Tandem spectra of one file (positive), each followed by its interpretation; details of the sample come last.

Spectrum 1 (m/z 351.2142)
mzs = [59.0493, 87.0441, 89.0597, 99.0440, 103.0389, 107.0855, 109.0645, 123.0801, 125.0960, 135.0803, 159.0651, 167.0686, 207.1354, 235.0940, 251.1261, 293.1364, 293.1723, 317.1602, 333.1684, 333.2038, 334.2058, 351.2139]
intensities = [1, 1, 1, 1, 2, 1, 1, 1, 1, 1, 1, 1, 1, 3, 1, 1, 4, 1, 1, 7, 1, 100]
label = ["C3H7O+", "C4H7O2+", "", "C5H7O2+", "C4H7O3+", "C8H11+", "C7H9O+", "C8H11O+", "C8H13O+", "C9H11O+", "C7H11O4+", "C7H12NaO3+", "C11H20NaO2+", "C11H16NaO4+", "C12H20NaO4+", "C14H22NaO5+ loss of C4H10", "C15H26NaO4+ loss of C3H6O", "", "", "C18H30NaO4+ loss of H2O", "", "C18H32NaO5+ precursor"]
Annotation: Likely formula C18H32O5 ([M+Na]+, ion C18H32NaO5+). RT 3.8 min.

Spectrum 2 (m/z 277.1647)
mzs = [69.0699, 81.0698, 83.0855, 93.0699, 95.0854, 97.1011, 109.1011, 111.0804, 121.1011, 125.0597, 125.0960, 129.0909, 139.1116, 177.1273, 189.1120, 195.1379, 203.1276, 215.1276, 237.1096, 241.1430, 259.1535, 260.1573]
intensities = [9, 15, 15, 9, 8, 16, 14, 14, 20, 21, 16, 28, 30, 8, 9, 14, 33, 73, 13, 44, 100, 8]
label = ["C5H9+", "C6H9+", "C6H11+", "C7H9+", "C7H11+", "C7H13+", "C8H13+", "C7H11O+", "C9H13+", "C7H9O2+", "C8H13O+", "C7H13O2+", "C9H15O+", "C12H17O+", "C9H17O4+ loss of C4H8O2", "C12H19O2+ loss of CH6O4", "C10H19O4+ loss of C3H6O2", "C11H19O4+ loss of C2H6O2", "", "C13H21O4+ loss of 2 H2O", "C13H23O5+ loss of H2O", ""]
Annotation: Likely the lipid MG 10:1;O2 (C13H24O6, [M+H]+). RT 3.8 min.

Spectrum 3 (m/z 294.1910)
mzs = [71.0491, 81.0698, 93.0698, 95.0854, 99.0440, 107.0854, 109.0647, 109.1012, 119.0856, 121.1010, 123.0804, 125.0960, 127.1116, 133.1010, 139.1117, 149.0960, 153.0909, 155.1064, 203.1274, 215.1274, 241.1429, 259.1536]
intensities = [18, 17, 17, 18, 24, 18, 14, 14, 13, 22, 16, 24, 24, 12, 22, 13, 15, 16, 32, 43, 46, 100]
label = ["C4H7O+", "C6H9+", "C7H9+", "C7H11+", "C5H7O2+", "C8H11+", "C7H9O+", "C8H13+", "C9H11+", "C9H13+", "C8H11O+", "C8H13O+", "C8H15O+", "C10H13+", "C9H15O+", "C10H13O+", "C9H13O2+", "C9H15O2+", "C10H19O4+ loss of C3H9NO2", "C11H19O4+ loss of C2H9NO2", "C13H21O4+ loss of 2 H2O + NH3", "C13H23O5+ loss of H2O + NH3"]
Annotation: A weak lead: MG 10:1;O2, C13H24O6, [M+NH4]+. RT 3.8 min.

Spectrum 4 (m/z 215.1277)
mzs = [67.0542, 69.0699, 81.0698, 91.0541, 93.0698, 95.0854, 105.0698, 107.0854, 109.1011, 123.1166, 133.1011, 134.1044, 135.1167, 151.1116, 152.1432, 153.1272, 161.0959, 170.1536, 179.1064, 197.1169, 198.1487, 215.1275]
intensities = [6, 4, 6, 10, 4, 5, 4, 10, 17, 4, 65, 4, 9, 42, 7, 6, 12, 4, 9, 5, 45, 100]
label = ["C5H7+", "C5H9+", "C6H9+", "C7H7+", "C7H9+", "C7H11+", "C8H9+", "C8H11+", "C8H13+", "C9H15+ loss of C2H4O4", "C10H13+ loss of CH6O4", "", "C10H15+ loss of CH4O4", "C10H15O+ loss of CH2O2 + H2O", "", "C10H17O+ loss of CH2O3", "C11H13O+ loss of 3 H2O", "", "C11H15O2+ loss of 2 H2O", "C11H17O3+ loss of H2O", "", "C11H19O4+ precursor"]
Annotation: A weak lead: FA 11:2;O2, C11H18O4, [M+H]+. RT 3.8 min.

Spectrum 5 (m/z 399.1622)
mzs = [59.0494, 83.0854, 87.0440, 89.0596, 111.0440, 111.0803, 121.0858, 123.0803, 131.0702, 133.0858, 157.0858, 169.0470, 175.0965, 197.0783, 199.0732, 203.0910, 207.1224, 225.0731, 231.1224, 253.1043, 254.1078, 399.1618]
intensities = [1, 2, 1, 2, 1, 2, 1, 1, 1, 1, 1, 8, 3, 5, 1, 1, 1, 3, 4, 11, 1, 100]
label = ["C3H7O+", "C6H11+", "C4H7O2+", "C4H9O2+", "C6H7O2+", "C7H11O+", "C5H13O3+", "C8H11O+", "C6H11O3+", "C6H13O3+", "C8H13O3+", "C6H10NaO4+", "C8H15O4+", "C8H14NaO4+", "", "C9H15O5+", "C9H19O5+", "C9H14NaO5+", "C11H19O5+", "C11H18NaO5+", "", "C17H28NaO9+ precursor"]
Annotation: Ion formula probably C17H28NaO9+. RT 3.8 min.

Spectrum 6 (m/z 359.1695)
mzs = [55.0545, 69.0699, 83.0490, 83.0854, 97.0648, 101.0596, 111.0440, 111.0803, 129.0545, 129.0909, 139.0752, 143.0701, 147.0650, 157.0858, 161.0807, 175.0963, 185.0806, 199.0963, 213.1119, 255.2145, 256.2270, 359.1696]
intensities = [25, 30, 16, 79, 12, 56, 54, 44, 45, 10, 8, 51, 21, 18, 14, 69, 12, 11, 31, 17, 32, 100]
label = ["C4H7+", "C5H9+", "C5H7O+", "C6H11+", "C6H9O+", "C5H9O2+", "C6H7O2+", "C7H11O+", "C6H9O3+", "C7H13O2+", "C8H11O2+", "C7H11O3+", "C6H11O4+", "C8H13O3+", "C7H13O4+", "C8H15O4+", "C9H13O4+", "C10H15O4+", "C11H17O4+", "", "", "C17H27O8+ precursor"]
Annotation: Ion formula probably C17H27O8+. RT 3.8 min.

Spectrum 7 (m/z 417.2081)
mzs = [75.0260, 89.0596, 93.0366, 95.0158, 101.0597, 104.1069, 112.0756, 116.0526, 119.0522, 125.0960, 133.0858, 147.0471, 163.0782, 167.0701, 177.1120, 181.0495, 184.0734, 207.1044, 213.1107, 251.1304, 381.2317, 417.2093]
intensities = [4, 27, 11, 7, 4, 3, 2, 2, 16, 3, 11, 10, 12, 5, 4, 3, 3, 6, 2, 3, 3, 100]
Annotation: Neutral losses: HCl to 381.2317. By mass alone: 133.0858 C6H13O3+, 125.0960 C8H13O+, 112.0756 C6H10NO+, 104.1069 C5H14NO+, 101.0597 C5H9O2+, 89.0596 C4H9O2+. Commonly read as 133.0858 (polyethylene glycol unit), 89.0596 (polyethylene glycol unit), though other structures fit. RT 3.8 min.

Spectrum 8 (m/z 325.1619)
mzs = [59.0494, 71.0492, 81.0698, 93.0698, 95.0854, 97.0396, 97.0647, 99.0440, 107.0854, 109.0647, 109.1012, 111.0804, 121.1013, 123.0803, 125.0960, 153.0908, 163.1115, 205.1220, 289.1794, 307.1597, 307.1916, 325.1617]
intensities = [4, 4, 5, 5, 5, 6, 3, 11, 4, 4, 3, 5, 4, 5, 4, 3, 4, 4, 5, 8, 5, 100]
label = ["C3H7O+", "C4H7O+", "C6H9+", "C7H9+", "C7H11+", "", "C6H9O+", "C5H7O2+", "C8H11+", "C7H9O+", "C8H13+", "C7H11O+", "C9H13+", "C8H11O+", "C8H13O+", "C9H13O2+", "C11H15O+", "C13H17O2+", "", "", "", "C15H26NaO6+ precursor"]
Annotation: Ion formula probably C15H26NaO6+. The call may need more than this one scan. RT 3.8 min.

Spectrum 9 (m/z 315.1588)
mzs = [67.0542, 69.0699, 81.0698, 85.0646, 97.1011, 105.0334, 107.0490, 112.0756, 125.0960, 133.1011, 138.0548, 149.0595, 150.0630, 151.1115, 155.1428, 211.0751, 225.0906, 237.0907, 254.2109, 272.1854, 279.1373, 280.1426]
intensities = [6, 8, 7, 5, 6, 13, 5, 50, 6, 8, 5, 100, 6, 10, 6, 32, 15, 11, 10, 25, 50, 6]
label = ["C5H7+", "C5H9+", "C6H9+", "C5H9O+", "C7H13+", "C7H5O+", "C7H7O+", "", "C8H13O+", "C10H13+", "", "C9H9O2+", "", "C10H15O+", "", "C14H11O2+", "C15H13O2+ loss of C4H10O2", "C16H13O2+ loss of C3H10O2", "", "", "C19H19O2+ loss of 2 H2O", ""]
Annotation: Likely formula C19H22O4 ([M+H]+, ion C19H23O4+). RT 3.9 min.
Possible structures for C19H22O4 [M+H]+ (probability): Oc1ccc2cc1Oc1ccc(cc1)CCC(O)CC(O)CC2 0.19; Oc1ccc2cc1Oc1ccc(cc1)C(O)CC(O)CCCC2 0.04; Oc1ccc2cc1-c1cc(ccc1O)CCC(O)CC(O)CC2 0.04; something else 0.73

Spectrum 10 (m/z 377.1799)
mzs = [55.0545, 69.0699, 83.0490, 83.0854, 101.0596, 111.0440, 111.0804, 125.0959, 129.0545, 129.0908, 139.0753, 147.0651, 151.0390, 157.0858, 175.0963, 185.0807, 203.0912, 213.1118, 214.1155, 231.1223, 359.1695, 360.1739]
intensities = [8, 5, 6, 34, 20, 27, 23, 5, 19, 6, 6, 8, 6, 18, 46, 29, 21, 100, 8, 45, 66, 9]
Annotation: Reads as magnesium adduct ion (MgC17H27N3O5+). RT 3.9 min.

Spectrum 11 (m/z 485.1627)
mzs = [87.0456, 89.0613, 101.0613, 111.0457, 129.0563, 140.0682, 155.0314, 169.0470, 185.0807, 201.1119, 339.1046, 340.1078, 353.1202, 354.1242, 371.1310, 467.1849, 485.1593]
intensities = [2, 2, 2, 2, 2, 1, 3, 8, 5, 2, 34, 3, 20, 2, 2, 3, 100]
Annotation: Neutral losses: C5H8O4 to 353.1202, C6H10O4 to 339.1046. RT 3.9 min.

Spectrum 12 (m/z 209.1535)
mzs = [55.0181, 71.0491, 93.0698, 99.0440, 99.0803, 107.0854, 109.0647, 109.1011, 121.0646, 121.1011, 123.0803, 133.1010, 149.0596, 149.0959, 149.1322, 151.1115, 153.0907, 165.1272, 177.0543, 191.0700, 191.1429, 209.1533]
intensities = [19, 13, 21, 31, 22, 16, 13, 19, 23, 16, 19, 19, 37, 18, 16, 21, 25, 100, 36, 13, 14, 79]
label = ["C3H3O+", "C4H7O+", "C7H9+", "C5H7O2+", "C6H11O+", "C8H11+", "C7H9O+", "C8H13+", "C8H9O+ loss of C5H12O", "C9H13+ loss of C4H8O2", "C8H11O+ loss of C5H10O", "C10H13+ loss of C3H8O2", "", "C10H13O+ loss of C3H8O", "C11H17+ loss of C2H4O2", "C10H15O+ loss of C3H6O", "C9H13O2+ loss of C4H8", "C11H17O+ loss of C2H4O", "", "", "C13H19O+ loss of H2O", "C13H21O2+ precursor"]
Annotation: Likely formula C13H20O2 ([M+H]+, ion C13H21O2+). RT 3.9 min.

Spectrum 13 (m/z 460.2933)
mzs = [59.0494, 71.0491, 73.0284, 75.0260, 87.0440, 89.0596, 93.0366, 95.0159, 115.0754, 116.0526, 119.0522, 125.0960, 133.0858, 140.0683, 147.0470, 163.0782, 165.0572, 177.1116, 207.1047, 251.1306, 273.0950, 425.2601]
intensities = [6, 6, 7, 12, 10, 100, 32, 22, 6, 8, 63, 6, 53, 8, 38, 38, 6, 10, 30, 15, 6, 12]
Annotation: By mass alone: 133.0858 C6H13O3+, 125.0960 C8H13O+, 115.0754 C6H11O2+, 89.0596 C4H9O2+, 87.0440 C4H7O2+, 73.0284 C3H5O2+, 71.0491 C4H7O+, 59.0494 C3H7O+. Commonly read as 133.0858 (polyethylene glycol unit), 89.0596 (polyethylene glycol unit), though other structures fit. RT 3.9 min.

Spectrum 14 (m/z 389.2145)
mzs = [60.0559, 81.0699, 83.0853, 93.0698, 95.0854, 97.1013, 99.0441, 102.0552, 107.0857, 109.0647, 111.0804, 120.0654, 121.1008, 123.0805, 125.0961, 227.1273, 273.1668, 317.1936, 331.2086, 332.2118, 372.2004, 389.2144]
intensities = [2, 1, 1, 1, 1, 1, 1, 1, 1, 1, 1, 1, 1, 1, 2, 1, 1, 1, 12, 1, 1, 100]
label = ["", "C6H9+", "C6H11+", "C7H9+", "C7H11+", "C7H13+", "C5H7O2+", "", "C8H11+", "C7H9O+", "C7H11O+", "", "C9H13+", "C8H11O+", "C8H13O+", "", "C12H26NaO5+", "C14H30NaO6+ loss of C3H4O2", "C15H32NaO6+ loss of C2H2O2", "", "", "C17H34NaO8+ precursor"]
Annotation: Likely formula C17H34O8 ([M+Na]+, ion C17H34NaO8+). This scan alone may not settle the call. RT 3.9 min.
Possible structures for C17H34O8 [M+Na]+ (probability): CC(O)COC(C)COC(C)COC(C)COC(C)COCC(=O)O (in silico) 0.08; CC(CO)OCC(C)OCC(C)OCC(C)OCC(C)OCC(=O)O (in silico) 0.06; something else 0.86

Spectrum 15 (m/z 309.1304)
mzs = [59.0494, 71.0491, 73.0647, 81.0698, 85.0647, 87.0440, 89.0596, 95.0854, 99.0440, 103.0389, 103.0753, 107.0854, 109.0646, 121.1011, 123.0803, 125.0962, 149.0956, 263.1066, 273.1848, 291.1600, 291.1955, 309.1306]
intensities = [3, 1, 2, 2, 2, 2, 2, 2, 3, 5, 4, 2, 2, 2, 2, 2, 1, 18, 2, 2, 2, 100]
label = ["C3H7O+", "C4H7O+", "C4H9O+", "C6H9+", "C5H9O+", "C4H7O2+", "C4H9O2+", "C7H11+", "C5H7O2+", "C4H7O3+", "C5H11O2+", "C8H11+", "C7H9O+", "C9H13+", "C8H11O+", "C8H13O+", "C10H13O+", "", "", "", "", "C14H22NaO6+ precursor"]
Annotation: Ion formula probably C14H22NaO6+. RT 3.9 min.

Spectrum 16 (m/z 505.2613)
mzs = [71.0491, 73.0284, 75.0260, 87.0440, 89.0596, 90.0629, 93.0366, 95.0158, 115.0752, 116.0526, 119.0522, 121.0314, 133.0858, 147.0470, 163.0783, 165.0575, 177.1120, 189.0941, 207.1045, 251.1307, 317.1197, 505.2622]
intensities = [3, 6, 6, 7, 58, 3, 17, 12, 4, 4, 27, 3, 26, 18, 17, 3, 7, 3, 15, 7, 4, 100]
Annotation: Ion formula C22H42NaO11+; adduct and structure open. Another ion of the same compound would help confirm this. RT 4.0 min.

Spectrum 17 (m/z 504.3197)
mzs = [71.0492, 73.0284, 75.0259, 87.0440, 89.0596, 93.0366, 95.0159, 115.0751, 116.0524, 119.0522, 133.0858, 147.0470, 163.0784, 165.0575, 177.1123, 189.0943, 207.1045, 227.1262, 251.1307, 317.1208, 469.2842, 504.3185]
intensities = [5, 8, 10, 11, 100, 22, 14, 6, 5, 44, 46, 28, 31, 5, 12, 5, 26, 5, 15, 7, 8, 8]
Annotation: By mass alone: 133.0858 C6H13O3+, 115.0751 C6H11O2+, 89.0596 C4H9O2+, 87.0440 C4H7O2+, 73.0284 C3H5O2+. Commonly read as 133.0858 (polyethylene glycol unit), 89.0596 (polyethylene glycol unit), though other structures fit. RT 4.0 min.

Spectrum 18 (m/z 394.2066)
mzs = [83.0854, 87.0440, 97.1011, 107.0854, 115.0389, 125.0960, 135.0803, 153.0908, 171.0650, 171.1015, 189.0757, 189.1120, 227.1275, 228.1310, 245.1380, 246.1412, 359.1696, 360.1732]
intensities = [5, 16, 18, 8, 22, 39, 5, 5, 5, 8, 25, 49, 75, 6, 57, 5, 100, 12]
label = ["C6H11+", "C4H7O2+", "C7H13+", "C8H11+", "C5H7O3+", "C8H13O+", "C9H11O+", "C9H13O2+", "C8H11O4+", "C9H15O3+", "C8H13O5+", "C9H17O4+", "C12H19O4+", "", "C12H21O5+", "", "C17H27O8+ loss of H2O + NH3", ""]
Annotation: Ion formula probably C17H32NO9+. RT 4.0 min.

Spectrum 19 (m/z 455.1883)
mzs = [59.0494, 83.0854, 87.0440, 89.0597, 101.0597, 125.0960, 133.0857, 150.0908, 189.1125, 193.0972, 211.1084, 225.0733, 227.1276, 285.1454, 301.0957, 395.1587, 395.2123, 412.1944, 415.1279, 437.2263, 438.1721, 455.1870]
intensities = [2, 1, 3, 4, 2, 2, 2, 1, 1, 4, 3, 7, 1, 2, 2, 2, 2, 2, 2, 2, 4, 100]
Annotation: By mass alone: 133.0857 C6H13O3+, 125.0960 C8H13O+, 101.0597 C5H9O2+, 89.0597 C4H9O2+, 87.0440 C4H7O2+, 83.0854 C6H11+, 59.0494 C3H7O+. Commonly read as 133.0857 (polyethylene glycol unit), 89.0597 (polyethylene glycol unit), though other structures fit. RT 4.0 min.

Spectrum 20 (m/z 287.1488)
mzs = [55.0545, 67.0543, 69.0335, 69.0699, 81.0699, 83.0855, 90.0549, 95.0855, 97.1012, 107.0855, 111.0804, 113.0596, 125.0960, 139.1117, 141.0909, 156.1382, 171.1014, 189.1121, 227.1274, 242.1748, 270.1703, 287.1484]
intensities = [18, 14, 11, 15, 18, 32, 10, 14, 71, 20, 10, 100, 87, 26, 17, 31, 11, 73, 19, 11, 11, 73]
label = ["C4H7+", "C5H7+", "C4H5O+", "C5H9+", "C6H9+", "C6H11+", "", "C7H11+", "C7H13+", "C8H11+", "C7H11O+", "C6H9O2+", "C8H13O+", "C9H15O+", "C8H13O2+", "", "C9H15O3+", "C9H17O4+ loss of C5H6O2", "C12H19O4+ loss of C2H4O2", "", "", "C14H23O6+ precursor"]
Annotation: Likely formula C14H22O6 ([M+H]+, ion C14H23O6+). RT 4.0 min.

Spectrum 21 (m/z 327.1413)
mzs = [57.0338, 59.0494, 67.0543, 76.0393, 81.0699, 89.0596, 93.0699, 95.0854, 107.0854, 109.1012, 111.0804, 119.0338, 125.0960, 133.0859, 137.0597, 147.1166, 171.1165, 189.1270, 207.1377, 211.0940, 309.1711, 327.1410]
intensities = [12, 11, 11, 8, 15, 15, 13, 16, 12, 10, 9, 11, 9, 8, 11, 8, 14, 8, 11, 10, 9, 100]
label = ["C3H5O+", "C3H7O+", "C5H7+", "", "C6H9+", "C4H9O2+", "C7H9+", "C7H11+", "C8H11+", "C8H13+", "C7H11O+", "C4H7O4+", "C8H13O+", "C6H13O3+", "C8H9O2+", "C11H15+", "C13H15+", "C13H17O+", "C13H19O2+", "C9H16NaO4+", "", "C14H24NaO7+ precursor"]
Annotation: Ion formula probably C14H24NaO7+. The call may need more than this one scan. RT 4.0 min.

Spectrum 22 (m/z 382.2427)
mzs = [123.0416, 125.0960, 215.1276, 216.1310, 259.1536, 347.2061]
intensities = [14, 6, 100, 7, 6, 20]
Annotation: Likely formula C17H32O8 ([M+NH4]+, ion C17H36NO8+). Some main peaks are unassigned, so the spectrum may be mixed. RT 4.0 min.

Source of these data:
Source given for the study: built environment
Acquired on: Q Exactive
Material: metal surface swab
Surface location: stair_handrail
Setting: research building
Extract: 50% ethanol
Method: C18 positive ESI Q Exactive Plus
Dataset: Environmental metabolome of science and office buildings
Tags: built environment
